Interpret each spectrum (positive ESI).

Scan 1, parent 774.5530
strong (>30%): 774.5531 [precursor]
medium (5-30%): 184.0519 [C12H8O2+•]
weak (<5%): 185.0549 346.2625 347.2641 612.4969 [C37H67NNaO4+] 613.5046 [C36H69O7+] 771.5133 771.5621 772.6286
-> Likely the lipid HexCer 37:4;O3 (C43H77NO9, [M+Na]+). A better scan would help confirm this. (p = 0.78). RT 9.3 min.

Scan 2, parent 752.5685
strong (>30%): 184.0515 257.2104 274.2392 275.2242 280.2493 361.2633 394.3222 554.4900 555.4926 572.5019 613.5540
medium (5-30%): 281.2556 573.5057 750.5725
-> Ion formula probably C43H78NO9+. RT 9.4 min.

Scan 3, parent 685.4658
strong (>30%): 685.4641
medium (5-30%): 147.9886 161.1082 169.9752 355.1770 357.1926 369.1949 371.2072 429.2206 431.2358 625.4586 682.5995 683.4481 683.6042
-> Formula: undetermined. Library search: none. RT 9.5 min.

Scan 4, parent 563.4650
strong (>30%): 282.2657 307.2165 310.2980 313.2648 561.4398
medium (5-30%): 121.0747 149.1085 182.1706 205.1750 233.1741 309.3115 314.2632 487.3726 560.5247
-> Formula: undetermined. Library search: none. RT 9.6 min.

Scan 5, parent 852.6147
strong (>30%): 184.0522 667.6032 [C45H79O3+] 668.6062
medium (5-30%): 85.0665 185.0546 428.3088 546.1863 665.5912 669.6146 849.5925 850.5616 850.6754
weak (<5%): 666.5924 850.6191
-> Ion formula probably C48H87NO9P+. (p = 0.52). RT 9.7 min.

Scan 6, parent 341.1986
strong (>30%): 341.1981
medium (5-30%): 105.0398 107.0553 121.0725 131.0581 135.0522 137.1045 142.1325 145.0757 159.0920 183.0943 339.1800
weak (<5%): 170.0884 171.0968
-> Formula: undetermined. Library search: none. RT 9.9 min.

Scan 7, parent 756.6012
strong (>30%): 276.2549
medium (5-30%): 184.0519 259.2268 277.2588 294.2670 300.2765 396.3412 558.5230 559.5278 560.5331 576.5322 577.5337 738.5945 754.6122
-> Ion formula probably C43H82NO9+. A better scan would help confirm this. RT 9.9 min.

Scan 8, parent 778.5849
strong (>30%): 184.0518 [C12H8O2+•] 778.5836
medium (5-30%): 337.1650 [C18H25O6+]
weak (<5%): 185.0576 299.0468 338.1715 340.2146 353.2950 639.5322 [C40H72NaO4+] 640.5339 775.5527 775.6365 776.5818 776.6467
-> Ion formula probably C43H81NNaO9+. This ion alone may not settle the call. (p = 0.67). RT 9.9 min.

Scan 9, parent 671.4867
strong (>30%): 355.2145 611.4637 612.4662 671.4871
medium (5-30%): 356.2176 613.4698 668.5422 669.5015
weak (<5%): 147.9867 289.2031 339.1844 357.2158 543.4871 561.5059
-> Tentatively Uvaricin, CCCCCCCCCCC(OC(C)=O)C1CCC(C2CCC(C(O)CCCCCCCCCCCCC3=CC(C)OC3=O)O2)O1 or a related isomer (C39H68O7, [M+Na]+). RT 10.0 min.

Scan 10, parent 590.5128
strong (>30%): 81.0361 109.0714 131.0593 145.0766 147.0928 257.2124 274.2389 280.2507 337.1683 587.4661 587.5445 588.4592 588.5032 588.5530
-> Formula: undetermined. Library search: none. RT 10.1 min.

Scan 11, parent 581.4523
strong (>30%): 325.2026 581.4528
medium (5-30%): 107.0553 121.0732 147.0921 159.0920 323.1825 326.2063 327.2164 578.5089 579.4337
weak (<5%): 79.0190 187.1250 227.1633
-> Formula: undetermined. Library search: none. RT 10.1 min.

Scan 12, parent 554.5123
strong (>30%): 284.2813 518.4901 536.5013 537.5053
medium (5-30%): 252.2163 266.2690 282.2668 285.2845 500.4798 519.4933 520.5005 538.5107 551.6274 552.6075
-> Precursor loses H2O to 536.5013, 2 H2O to 518.4901. Formula: undetermined. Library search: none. RT 10.2 min.

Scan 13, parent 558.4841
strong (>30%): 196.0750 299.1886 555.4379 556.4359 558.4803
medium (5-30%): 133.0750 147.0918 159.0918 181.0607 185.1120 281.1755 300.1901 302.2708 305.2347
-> Formula: undetermined. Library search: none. RT 10.3 min.

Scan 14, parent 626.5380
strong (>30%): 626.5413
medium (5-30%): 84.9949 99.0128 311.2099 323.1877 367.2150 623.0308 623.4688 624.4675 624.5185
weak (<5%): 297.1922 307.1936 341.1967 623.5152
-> Formula: undetermined. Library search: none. RT 10.5 min.

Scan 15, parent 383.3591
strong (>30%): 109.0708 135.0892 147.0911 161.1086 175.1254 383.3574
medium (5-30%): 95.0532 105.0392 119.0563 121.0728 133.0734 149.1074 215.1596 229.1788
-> Low-mass fragments fit 149.1074 C9H13N2+. Formula: undetermined. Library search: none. RT 10.5 min.

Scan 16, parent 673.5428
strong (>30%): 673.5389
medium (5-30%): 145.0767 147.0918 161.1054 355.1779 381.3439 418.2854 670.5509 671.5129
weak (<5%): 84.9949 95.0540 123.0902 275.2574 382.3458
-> Ion formula probably C42H73O6+. A better scan would help confirm this. RT 10.5 min.

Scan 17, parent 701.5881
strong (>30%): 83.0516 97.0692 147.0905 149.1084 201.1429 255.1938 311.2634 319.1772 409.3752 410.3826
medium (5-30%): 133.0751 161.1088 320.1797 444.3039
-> Formula: undetermined. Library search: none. RT 10.7 min.

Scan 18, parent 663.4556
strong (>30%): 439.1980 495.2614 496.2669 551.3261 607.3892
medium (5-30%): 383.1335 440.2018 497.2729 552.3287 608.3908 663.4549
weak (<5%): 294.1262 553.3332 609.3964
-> Composition C42H64O4P+; not identified further. A better scan would help confirm this. RT 11.0 min.

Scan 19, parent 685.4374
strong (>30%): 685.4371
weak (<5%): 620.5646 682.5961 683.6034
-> Composition C42H63NaO4P+; not identified further. This ion alone may not settle the call. RT 11.1 min.

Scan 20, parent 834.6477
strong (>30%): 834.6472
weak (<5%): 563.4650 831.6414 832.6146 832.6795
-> Ion formula probably C47H89NNaO9+. This ion alone may not settle the call. RT 11.2 min.

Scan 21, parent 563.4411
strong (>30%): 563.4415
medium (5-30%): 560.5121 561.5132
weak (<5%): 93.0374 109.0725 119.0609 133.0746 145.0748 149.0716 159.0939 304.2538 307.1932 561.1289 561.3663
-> Low-mass fragments fit 119.0609 C7H7N2+. Formula: undetermined. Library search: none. RT 11.6 min.

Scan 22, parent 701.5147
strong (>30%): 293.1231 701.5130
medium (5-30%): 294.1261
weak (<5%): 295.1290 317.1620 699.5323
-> Ranked ion formulas (unconfirmed): C38H73N2O7S+ 0.32. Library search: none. RT 12.1 min.

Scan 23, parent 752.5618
strong (>30%): 361.2653
medium (5-30%): 119.0584 121.0728 133.0742 203.1580 269.2142 294.3057 307.2858 362.2666 392.2839 393.2873 611.5407 [C41H71O3+] 612.5400 749.5829
-> Composition C43H79NO7P+; not identified further. Class: Glycerophospholipids. A better scan would help confirm this. (p = 0.95). RT 12.1 min.

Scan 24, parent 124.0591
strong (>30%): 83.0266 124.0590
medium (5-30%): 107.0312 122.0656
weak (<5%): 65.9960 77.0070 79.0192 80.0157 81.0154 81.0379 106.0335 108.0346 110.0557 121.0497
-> Ion formula probably C2H7N5Na+. The call may need more than this one scan. RT 12.2 min.

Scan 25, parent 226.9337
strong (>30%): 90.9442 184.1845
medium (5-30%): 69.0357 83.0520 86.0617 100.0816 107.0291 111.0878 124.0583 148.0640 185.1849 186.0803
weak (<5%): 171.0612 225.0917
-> Reads as inorganic or metal-containing ion. A better scan would help confirm this. (p = 0.78). RT 12.2 min.

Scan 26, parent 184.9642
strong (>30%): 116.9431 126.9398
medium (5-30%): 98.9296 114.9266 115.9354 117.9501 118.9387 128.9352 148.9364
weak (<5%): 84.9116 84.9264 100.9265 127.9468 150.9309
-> Reads as inorganic or metal-containing ion. (p = 0.80). RT 12.3 min.

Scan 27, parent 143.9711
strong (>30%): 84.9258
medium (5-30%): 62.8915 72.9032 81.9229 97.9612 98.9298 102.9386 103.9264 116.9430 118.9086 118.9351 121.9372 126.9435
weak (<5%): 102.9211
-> Reads as inorganic or metal-containing ion. (p = 0.80). RT 12.3 min.

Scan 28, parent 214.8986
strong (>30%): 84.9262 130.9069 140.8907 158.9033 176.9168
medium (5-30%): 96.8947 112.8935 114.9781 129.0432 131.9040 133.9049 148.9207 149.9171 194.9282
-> Reads as inorganic or metal-containing ion. (p = 0.80). RT 12.3 min.

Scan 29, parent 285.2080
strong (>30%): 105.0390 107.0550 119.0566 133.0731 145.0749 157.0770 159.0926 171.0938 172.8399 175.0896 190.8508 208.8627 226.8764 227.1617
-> Formula: undetermined. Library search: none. RT 12.5 min.

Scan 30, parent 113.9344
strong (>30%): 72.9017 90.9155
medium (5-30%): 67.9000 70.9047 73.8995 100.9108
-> Reads as inorganic or metal-containing ion. (p = 0.80). RT 12.5 min.

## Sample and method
Organism: Sarcophyton trocheliophorum
Acquired on: maXis
Study design: Crude extracts of Sarcophyton soft corals collected around Palau were profiled by LC-MS/MS to explore cembranoid diterpene chemistry. Samples cover two species and genetic clades from several reef sites, alongside reference cembranoid standards and blanks.
Method: C18 reverse phase, ESI positive, maXis
Setting: West Channel
Extract: dichloromethane-methanol (1:1)
Material: soft coral crude extract
Latitude and longitude as deposited: 7.54 N, 134.47 E
Dataset: Sarcophyton coral samples from Palau
Repository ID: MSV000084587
